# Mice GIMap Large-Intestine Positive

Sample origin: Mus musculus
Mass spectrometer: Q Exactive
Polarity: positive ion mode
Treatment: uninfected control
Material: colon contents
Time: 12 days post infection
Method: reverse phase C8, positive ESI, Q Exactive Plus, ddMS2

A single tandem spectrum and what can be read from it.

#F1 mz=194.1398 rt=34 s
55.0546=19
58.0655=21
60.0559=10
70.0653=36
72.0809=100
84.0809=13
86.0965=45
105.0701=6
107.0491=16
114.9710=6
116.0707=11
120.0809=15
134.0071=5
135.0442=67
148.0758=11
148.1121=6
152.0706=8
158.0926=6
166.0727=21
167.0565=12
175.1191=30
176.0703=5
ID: Ion formula probably C9H16N5+. This scan alone may not settle the call.
